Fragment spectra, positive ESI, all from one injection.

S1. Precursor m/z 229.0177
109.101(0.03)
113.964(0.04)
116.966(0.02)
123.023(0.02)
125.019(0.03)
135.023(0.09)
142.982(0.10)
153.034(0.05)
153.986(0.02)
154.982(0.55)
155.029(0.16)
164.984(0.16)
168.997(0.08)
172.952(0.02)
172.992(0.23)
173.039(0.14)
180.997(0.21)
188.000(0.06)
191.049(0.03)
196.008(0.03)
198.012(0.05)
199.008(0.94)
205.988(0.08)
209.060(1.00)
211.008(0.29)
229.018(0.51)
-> Mass differences fit H2O to 211.008, CH2O to 199.008. Retention 0.8 min.

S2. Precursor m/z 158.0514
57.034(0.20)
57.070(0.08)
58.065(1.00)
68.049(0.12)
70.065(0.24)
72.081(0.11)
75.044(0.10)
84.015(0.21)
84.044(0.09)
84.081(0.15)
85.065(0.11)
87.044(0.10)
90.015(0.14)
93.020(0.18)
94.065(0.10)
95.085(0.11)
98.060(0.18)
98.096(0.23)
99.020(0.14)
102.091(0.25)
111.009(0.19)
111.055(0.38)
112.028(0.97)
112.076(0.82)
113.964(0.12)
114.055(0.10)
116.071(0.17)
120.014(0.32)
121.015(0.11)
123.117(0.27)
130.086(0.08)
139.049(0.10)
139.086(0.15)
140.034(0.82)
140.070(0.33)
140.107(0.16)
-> Fragments with one fitting formula: 112.076 C6H10NO+, 111.055 C5H7N2O+, 98.060 C5H8NO+. Retention 0.7 min.

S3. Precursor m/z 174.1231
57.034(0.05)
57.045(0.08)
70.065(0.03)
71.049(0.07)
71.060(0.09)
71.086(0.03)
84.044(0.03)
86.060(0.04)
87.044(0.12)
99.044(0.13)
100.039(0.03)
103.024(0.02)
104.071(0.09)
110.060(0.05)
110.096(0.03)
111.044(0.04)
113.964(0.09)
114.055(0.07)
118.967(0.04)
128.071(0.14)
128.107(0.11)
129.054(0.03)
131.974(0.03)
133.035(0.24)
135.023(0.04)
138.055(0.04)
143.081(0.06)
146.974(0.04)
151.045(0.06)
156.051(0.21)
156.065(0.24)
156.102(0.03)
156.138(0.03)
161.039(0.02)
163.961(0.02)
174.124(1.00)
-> Main product ions: 128.071 C6H10NO2+, 99.044 C5H7O2+. Ion C7H16N3O2+, likely [M+H]+ of C7H15N3O2; structure open. Retention 0.8 min.

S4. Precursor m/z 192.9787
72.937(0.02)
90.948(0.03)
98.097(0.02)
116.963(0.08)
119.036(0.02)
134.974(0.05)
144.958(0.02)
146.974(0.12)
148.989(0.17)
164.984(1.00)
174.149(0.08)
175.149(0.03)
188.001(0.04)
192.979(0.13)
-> Likely inorganic or metal-containing ion. Retention 0.8 min.

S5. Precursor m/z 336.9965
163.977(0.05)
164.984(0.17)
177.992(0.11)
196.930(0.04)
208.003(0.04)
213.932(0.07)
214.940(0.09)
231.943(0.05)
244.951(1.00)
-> Likely inorganic or metal-containing ion. Retention 0.8 min.

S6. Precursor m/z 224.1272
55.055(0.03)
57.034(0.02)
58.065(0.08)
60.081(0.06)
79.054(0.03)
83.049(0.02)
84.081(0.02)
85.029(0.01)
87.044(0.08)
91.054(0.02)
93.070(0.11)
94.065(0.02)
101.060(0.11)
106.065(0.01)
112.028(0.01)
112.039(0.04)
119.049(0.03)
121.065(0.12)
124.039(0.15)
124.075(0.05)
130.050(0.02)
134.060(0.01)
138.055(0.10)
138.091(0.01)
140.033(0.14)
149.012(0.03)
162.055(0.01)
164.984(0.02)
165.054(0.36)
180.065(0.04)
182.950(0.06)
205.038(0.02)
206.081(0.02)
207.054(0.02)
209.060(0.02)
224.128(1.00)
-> Fragments: 165.054 C9H9O3+, 124.039 C6H6NO2+, 121.065 C8H9O+, 93.070 C7H9+. Ion formula probably C12H18NO3+. Retention 0.7 min.

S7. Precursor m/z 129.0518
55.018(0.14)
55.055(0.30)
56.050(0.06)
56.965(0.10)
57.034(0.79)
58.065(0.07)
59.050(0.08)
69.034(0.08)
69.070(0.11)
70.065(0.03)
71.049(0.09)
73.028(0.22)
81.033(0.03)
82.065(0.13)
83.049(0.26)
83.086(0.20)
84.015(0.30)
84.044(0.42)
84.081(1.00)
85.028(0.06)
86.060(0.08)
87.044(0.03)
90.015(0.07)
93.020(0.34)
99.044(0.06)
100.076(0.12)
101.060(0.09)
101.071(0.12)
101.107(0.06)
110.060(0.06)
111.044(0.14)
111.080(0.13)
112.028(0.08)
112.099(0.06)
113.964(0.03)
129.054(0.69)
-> Fragments with one fitting formula: 84.044 C4H6NO+, 73.028 C3H5O2+, 57.034 C3H5O+. Possible markers: 84.044 (glutamate or glutamine fragment). Retention 0.7 min.

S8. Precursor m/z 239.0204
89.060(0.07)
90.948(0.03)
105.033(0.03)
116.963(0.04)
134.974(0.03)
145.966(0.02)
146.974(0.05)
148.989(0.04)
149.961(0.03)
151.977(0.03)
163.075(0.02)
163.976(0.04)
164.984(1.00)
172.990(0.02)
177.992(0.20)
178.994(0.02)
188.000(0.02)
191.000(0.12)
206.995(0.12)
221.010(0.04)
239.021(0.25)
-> Likely iron adduct ion: FeC6H15O6+. Retention 0.7 min.

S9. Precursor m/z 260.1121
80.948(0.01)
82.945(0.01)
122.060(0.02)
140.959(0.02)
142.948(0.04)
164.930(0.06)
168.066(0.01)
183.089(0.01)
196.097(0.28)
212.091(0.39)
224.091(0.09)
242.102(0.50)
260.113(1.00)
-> Ion C11H18NO6+, likely [M+H]+ of C11H17NO6; structure open. A better scan would help confirm this. Retention 0.7 min.

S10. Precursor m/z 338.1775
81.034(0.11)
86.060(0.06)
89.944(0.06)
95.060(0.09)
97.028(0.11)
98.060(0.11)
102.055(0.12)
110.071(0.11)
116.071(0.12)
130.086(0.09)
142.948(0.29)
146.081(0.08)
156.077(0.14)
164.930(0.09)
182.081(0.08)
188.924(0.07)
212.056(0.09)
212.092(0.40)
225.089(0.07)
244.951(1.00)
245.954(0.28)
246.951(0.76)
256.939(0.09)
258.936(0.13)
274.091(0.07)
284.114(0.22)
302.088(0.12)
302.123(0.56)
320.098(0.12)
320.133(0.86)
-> Fragments with one fitting formula: 116.071 C5H10NO2+, 102.055 C4H8NO2+, 98.060 C5H8NO+. Retention 0.7 min.

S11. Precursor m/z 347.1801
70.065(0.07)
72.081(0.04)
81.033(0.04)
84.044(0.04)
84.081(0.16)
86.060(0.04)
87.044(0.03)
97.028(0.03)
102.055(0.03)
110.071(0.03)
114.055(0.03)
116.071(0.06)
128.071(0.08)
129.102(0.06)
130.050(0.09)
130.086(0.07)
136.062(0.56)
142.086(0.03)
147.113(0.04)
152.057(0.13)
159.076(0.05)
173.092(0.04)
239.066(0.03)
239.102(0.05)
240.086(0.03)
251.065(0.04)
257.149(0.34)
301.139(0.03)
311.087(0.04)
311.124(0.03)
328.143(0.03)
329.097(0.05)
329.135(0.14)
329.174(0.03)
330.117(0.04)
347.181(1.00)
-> Fragments with one fitting formula: 136.062 C5H6N5+, 130.050 C5H8NO3+, 84.081 C5H10N+. Possible markers: 136.062 (protonated adenine), 84.081 (lysine or pipecolate immonium). Retention 0.7 min.

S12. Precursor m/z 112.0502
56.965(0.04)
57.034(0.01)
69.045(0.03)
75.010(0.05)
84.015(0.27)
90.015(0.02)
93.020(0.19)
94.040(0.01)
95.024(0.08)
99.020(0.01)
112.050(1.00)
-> Fragment formulas: 95.024 C4H3N2O+, 69.045 C3H5N2+. Ion C4H6N3O+, likely [M+H]+ of C4H5N3O; structure open. Retention 0.7 min.

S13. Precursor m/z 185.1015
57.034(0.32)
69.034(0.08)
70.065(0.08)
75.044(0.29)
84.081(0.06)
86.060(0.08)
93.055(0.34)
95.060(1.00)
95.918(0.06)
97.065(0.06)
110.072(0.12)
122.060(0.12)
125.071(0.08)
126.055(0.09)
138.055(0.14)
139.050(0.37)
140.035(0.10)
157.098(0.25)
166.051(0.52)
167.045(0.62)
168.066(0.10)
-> Fragments with one fitting formula: 139.050 C6H7N2O2+, 95.060 C5H7N2+, 93.055 C3H9O3+. Retention 0.7 min.

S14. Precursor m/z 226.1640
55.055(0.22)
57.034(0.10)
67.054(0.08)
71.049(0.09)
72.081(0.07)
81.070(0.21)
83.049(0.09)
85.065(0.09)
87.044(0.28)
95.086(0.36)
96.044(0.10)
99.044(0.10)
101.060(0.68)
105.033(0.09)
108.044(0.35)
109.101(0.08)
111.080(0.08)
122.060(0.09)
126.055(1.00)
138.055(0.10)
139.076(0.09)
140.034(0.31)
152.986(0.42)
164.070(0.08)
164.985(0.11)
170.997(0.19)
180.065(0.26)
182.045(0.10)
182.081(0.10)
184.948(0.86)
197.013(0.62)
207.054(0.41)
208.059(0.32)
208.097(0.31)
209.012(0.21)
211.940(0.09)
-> Fragments with one fitting formula: 95.086 C7H11+, 81.070 C6H9+, 55.055 C4H7+. Retention 0.7 min.

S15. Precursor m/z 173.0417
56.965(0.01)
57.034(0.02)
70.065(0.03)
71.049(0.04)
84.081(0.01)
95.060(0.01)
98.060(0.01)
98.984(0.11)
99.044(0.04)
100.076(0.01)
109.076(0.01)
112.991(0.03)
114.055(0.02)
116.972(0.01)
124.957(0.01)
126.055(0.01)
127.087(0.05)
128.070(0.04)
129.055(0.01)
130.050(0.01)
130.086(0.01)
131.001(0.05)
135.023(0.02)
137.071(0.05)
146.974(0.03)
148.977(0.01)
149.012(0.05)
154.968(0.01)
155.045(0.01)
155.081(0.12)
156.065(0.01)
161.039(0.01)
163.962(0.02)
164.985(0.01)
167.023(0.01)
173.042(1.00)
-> Fragments with one fitting formula: 71.049 C4H7O+, 57.034 C3H5O+. Retention 0.7 min.

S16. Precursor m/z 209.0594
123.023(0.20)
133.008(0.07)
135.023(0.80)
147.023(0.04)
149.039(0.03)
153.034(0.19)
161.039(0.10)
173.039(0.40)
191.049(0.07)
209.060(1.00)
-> Likely calcium adduct ion: CaC8H13N2O2+. A better scan would help confirm this. Retention 0.7 min.

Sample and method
Sample origin: Equus asinus
Instrument: Q Exactive
Sample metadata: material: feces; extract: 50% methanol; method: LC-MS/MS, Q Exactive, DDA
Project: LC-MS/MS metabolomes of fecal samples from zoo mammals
Keywords: Feces
MassIVE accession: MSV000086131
